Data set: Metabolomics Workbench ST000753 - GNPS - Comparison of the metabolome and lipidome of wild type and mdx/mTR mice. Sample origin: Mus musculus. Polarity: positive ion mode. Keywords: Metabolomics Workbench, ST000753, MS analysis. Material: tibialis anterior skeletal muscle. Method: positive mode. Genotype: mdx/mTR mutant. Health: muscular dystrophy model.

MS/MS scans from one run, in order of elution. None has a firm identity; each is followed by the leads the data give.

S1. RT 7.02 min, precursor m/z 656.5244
- 121.1055 (1)
- 171.1194 (1)
- 173.1302 (2)
- 197.1219 (2)
- 211.1479 (1)
- 227.1797 (3) "C17H23+"
- 229.1896 (1)
- 283.2492 (1)
- 293.2261 (4) "C22H29+"
- 309.0494 (3)
- 311.2577 (49) "C19H35O3+"
- 313.2702 (1)
- 385.2771 (11)
- 397.2960 (3) "C23H41O5+"
- 411.3122 (1)
- 425.3225 (1)
- 509.4483 (1)
- 549.2942 (1)
- 591.3878 (3)
- 621.4382 (4)
- 621.4823 (4)
- 621.5261 (4)
- 639.4612 (1)
- 639.4886 (5)
- 639.5075 (3)
- 639.5278 (2)
- 656.5293 (100) "C41H70NO5+ precursor"
-> Best ion formula, uncertain: C41H70NO5+.

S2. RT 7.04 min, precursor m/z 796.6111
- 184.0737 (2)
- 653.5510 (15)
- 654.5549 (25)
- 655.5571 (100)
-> Best ion formula, uncertain: C42H87NO10P+. This scan alone may not settle the call.

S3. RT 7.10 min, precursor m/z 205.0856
- 65.0389 (8) "C5H5+"
- 121.0277 (12) "C7H5O2+"
- 149.0232 (100) "C8H5O3+"
- 188.1248 (3)
- 205.0871 (3) "C12H13O3+ precursor"
-> Likely Monobutyl phthalate, CCCCOC(=O)c1ccccc1C(=O)O or a close isomer (C12H14O4, [M+H-H2O]+).
Candidates for C12H14O4 [M+H-H2O]+, with the chance of each: Monobutyl phthalate, CCCCOC(=O)c1ccccc1C(=O)O, p=0.41; none of these, p=0.59

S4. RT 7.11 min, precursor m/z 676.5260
- 266.2816 (1)
- 279.2657 (2)
- 285.2412 (7) "C17H33O3+"
- 313.2719 (43)
- 364.2597 (20) "C18H39NO4P+"
- 392.2927 (5) "C20H43NO4P+"
- 436.2806 (3) "C21H43NO6P+"
- 438.2974 (1)
- 535.5090 (16) "C35H67O3+"
- 575.5416 (1)
- 658.5001 (1)
- 676.5237 (100) "C37H75NO7P+ precursor"
-> Tentatively the lipid PE O-32:1 (C37H74NO7P, [M+H]+).

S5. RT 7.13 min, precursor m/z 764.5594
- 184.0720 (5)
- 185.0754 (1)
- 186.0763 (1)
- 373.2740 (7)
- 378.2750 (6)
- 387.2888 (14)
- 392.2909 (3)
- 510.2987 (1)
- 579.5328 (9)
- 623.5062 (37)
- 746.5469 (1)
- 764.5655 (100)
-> No confident formula. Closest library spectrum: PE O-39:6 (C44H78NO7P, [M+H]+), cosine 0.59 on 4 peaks; too weak to name it.

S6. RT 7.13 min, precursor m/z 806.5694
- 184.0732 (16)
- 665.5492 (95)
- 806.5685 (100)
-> The ion is C46H81NO8P+.

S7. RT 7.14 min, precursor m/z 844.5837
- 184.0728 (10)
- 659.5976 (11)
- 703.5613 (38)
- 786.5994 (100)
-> Best ion formula, uncertain: C49H83NO8P+.

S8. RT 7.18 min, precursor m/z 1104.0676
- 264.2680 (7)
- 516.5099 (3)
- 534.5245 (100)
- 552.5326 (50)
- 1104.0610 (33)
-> Best ion formula, uncertain: C70H139N2O6+. Much of the strong signal is not assigned to this ion.

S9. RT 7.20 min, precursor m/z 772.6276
- 184.0733 (10) "C9H12O4+•"
- 264.2677 (10) "C18H34N+"
- 562.5571 (4)
- 574.5551 (22) "C38H72NO2+"
- 576.5703 (2)
- 592.5676 (23) "C38H74NO3+"
- 610.5708 (3)
- 629.5515 (10) "C41H73O4+"
- 630.5546 (14)
- 631.5576 (100)
- 754.6201 (58) "C44H84NO8+"
-> The ion is C44H86NO9+. Likely class: Fatty Acyls.

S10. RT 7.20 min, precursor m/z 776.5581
- 131.0861 (2)
- 184.0742 (2)
- 294.3166 (9) "C20H40N+"
- 307.3008 (11) "C21H39O+"
- 354.2805 (3)
- 385.2740 (100) "C25H37O3+"
- 392.2930 (91)
- 448.3193 (3)
- 466.3310 (5)
- 508.2837 (20) "C27H43NO6P+"
- 635.5405 (67) "C43H71O3+"
- 758.5497 (13) "C45H77NO6P+"
- 774.0845 (5)
- 776.5601 (85) "C45H79NO7P+ precursor"
-> Tentatively the lipid PE O-40:7 (C45H78NO7P, [M+H]+).

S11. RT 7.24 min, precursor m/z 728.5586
- 247.2429 (2)
- 265.2529 (4) "C18H33O+"
- 292.2998 (6) "C20H38N+"
- 305.2843 (5) "C21H37O+"
- 308.2964 (3)
- 339.2891 (100) "C21H39O3+"
- 390.2769 (88) "C20H41NO4P+"
- 462.2983 (15) "C23H45NO6P+"
- 464.3143 (5) "C23H47NO6P+"
- 569.5267 (2)
- 587.5393 (61) "C39H71O3+"
- 710.5502 (8) "C41H77NO6P+"
- 726.2333 (3)
- 728.5579 (80) "C41H79NO7P+ precursor"
-> Tentatively the lipid PE O-36:3 (C41H78NO7P, [M+H]+).

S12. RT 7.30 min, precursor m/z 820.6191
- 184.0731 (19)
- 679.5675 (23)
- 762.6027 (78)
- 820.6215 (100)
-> Best ion formula, uncertain: C48H87NO7P+.

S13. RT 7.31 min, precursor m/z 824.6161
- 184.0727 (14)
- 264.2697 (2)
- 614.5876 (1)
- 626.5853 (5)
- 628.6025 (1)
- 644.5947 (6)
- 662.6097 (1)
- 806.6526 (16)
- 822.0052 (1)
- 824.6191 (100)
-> Best ion formula, uncertain: C47H87NO8P+.

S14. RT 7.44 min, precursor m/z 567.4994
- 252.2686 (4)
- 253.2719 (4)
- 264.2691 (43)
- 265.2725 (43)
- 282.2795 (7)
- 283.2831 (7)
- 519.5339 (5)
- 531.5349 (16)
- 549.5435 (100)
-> The ion is C35H67O5+. This scan alone may not settle the call. Much of the strong signal is not assigned to this ion.

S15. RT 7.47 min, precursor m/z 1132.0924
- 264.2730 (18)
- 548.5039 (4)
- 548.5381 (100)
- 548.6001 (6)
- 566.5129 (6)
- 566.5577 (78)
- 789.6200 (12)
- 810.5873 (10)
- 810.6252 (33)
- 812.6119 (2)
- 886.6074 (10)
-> Best ion formula, uncertain: C72H143N2O6+. Much of the strong signal is not assigned to this ion.

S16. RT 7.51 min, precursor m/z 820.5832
- 184.0731 (18) "C5H15NO4P+"
- 679.5670 (100) "C45H75O4+"
- 762.6005 (62)
-> Best ion formula, uncertain: C47H83NO8P+.

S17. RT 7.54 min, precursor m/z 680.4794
- 383.1412 (3)
- 439.2039 (9) "C26H32O4P+"
- 495.2659 (22) "C30H40O4P+"
- 551.3286 (32) "C34H48O4P+"
- 607.3909 (52) "C38H56O4P+"
- 661.3397 (2)
- 663.4531 (100) "C42H64O4P+"
- 680.4790 (14) "C42H67NO4P+ precursor"
-> Tentatively Tris(2,4-di-tert-butylphenyl)phosphate, CC(C)(C)c1ccc(OP(=O)(Oc2ccc(C(C)(C)C)cc2C(C)(C)C)Oc2ccc(C(C)(C)C)cc2C(C)(C)C)c(C(C)(C)C)c1 (C42H63O4P, [M+NH4]+). Likely class: Organic phosphoric acids and derivatives.
Candidates for C42H63O4P [M+NH4]+, with the chance of each: Tris(2,4-di-tert-butylphenyl)phosphate, CC(C)(C)c1ccc(OP(=O)(Oc2ccc(C(C)(C)C)cc2C(C)(C)C)Oc2ccc(C(C)(C)C)cc2C(C)(C)C)c(C(C)(C)C)c1, p=0.55; tris(3,5-ditert-butylphenyl) phosphate, CC(C)(C)c1cc(OP(=O)(Oc2cc(C(C)(C)C)cc(C(C)(C)C)c2)Oc2cc(C(C)(C)C)cc(C(C)(C)C)c2)cc(C(C)(C)C)c1, p=0.04; none of these, p=0.41

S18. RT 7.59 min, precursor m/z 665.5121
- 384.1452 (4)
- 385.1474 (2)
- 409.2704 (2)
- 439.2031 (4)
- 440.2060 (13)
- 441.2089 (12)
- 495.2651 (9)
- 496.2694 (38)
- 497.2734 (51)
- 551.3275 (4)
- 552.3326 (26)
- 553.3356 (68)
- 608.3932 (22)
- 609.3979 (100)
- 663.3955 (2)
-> The ion is C41H70NaO5+. Another ion of the same compound would help confirm this.

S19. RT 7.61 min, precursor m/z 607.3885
- 327.0757 (4)
- 383.1430 (8) "C22H24O4P+"
- 439.2033 (19) "C26H32O4P+"
- 495.2621 (55)
- 551.3276 (44) "C34H48O4P+"
- 607.3904 (100) "C38H56O4P+ precursor"
-> Likely formula C38H55O4P ([M+H]+, ion C38H56O4P+). Likely class: Organic phosphoric acids and derivatives.
Candidates for C38H55O4P [M+H]+, with the chance of each: CC(C)(C)c1ccc(OP(=O)(Oc2ccc(C(C)(C)C)cc2C(C)(C)C)Oc2ccc(C(C)(C)C)cc2C(C)(C)C)cc1 (in silico), p=0.16; (2-tert-butylphenyl) bis(2,4-ditert-butylphenyl) phosphate, CC(C)(C)c1ccc(OP(=O)(Oc2ccccc2C(C)(C)C)Oc2ccc(C(C)(C)C)cc2C(C)(C)C)c(C(C)(C)C)c1, p=0.04; none of these, p=0.80
